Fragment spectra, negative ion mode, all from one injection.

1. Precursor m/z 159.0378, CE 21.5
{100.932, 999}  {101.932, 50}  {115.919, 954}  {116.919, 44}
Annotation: Likely inorganic or metal-containing ion. The spectrum may be mixed. Elutes at 6.8 min.

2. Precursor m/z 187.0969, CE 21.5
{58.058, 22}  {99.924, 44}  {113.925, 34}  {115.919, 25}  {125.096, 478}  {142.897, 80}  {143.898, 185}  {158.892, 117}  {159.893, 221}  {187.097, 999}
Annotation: Likely inorganic or metal-containing ion. A better scan would help confirm this. Elutes at 6.8 min.

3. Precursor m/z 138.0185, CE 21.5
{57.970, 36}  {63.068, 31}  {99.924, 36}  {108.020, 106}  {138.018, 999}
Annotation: Likely inorganic or metal-containing ion. A better scan would help confirm this. Elutes at 6.8 min.

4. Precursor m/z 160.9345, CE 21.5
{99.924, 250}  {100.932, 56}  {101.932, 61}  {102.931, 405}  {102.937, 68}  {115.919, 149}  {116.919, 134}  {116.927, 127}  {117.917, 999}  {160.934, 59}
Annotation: Likely inorganic or metal-containing ion. The spectrum may be mixed. Elutes at 6.8 min.

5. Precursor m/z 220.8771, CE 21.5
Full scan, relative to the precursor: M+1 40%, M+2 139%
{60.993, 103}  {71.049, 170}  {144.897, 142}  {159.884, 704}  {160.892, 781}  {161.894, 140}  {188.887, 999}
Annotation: Likely inorganic or metal-containing ion. Elutes at 6.8 min.

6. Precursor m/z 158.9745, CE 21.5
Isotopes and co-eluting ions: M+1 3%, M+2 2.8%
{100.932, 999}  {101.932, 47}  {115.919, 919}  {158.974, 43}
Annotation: Likely inorganic or metal-containing ion. Elutes at 6.9 min.

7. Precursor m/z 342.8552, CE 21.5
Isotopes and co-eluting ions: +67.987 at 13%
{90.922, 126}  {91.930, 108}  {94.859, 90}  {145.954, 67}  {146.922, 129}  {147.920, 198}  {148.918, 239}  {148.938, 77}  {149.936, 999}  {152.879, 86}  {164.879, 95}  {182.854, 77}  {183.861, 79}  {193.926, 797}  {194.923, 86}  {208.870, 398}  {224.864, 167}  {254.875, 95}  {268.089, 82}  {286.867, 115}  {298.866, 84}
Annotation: Likely inorganic or metal-containing ion. Elutes at 6.9 min.

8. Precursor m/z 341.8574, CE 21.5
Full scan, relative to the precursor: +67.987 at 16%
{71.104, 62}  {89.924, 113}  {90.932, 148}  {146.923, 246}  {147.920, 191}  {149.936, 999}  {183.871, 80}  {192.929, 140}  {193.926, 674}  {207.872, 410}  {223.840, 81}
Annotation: Likely inorganic or metal-containing ion. Elutes at 6.9 min.

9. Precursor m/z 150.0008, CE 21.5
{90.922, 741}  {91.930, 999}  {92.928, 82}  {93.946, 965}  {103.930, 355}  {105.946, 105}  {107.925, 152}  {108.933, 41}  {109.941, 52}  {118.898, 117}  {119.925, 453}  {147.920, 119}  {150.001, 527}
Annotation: Likely inorganic or metal-containing ion. The spectrum may be mixed. Elutes at 6.9 min.

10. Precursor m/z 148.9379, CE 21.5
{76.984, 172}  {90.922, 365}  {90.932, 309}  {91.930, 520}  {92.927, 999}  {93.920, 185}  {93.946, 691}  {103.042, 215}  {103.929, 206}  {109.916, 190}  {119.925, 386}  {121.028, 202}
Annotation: Likely inorganic or metal-containing ion. The spectrum may be mixed. Elutes at 6.9 min.

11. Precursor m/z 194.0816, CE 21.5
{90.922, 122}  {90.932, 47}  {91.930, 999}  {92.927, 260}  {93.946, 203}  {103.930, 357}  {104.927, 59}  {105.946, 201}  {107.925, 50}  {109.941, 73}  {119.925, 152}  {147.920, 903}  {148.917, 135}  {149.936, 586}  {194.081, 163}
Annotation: Likely inorganic or metal-containing ion. The spectrum may be mixed. Elutes at 6.9 min.

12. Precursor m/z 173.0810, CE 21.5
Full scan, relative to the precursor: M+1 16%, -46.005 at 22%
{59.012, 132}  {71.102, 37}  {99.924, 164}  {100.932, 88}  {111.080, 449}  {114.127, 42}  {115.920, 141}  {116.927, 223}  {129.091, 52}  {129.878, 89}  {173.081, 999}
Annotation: Likely inorganic or metal-containing ion. A better scan would help confirm this. Elutes at 6.9 min.

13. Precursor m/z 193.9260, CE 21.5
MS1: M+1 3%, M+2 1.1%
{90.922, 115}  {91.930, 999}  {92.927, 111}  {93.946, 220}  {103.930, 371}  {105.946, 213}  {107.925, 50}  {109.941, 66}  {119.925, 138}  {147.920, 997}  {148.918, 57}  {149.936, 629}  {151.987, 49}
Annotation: Likely inorganic or metal-containing ion. Elutes at 6.9 min.

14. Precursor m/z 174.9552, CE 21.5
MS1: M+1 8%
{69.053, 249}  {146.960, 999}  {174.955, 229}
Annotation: Likely inorganic or metal-containing ion. A better scan would help confirm this. Elutes at 6.9 min.

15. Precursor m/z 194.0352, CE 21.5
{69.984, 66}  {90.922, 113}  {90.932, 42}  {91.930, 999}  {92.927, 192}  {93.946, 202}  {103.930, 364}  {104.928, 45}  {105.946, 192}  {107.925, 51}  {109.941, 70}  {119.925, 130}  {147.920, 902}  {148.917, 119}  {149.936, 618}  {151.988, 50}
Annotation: Likely inorganic or metal-containing ion. The spectrum may be mixed. Elutes at 6.9 min.

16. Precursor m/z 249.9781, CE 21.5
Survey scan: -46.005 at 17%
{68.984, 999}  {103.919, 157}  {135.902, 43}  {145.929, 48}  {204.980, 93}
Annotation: Likely inorganic or metal-containing ion. Elutes at 6.9 min.

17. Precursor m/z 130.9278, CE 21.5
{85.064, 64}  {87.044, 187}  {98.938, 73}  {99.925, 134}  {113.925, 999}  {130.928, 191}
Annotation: Likely inorganic or metal-containing ion. Elutes at 6.9 min.

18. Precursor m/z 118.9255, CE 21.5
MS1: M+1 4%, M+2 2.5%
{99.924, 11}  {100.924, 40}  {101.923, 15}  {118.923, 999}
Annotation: Likely inorganic or metal-containing ion. Elutes at 6.9 min.

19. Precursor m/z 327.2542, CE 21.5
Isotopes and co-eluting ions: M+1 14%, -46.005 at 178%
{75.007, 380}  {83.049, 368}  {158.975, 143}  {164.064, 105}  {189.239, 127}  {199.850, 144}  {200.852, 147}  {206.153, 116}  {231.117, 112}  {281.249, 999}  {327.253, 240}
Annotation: Ion formula C19H35O4-; adduct and structure open. A better scan would help confirm this. Elutes at 6.9 min.

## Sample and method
Organism: Solanum lycopersicum
Mass spectrometer: Thermo Q Exactive Plus Orbitrap
Sample: method: C30 reversed phase, negative mode; strain: Moneymaker; material: roots; extract: isopropanol/chloroform/methanol lipid extraction; treatment: hypoxia (48 h waterlogging); chromatography: Reversed phase; Thermo Accucore C30 (150 x 2.1mm,2.6um)
Title: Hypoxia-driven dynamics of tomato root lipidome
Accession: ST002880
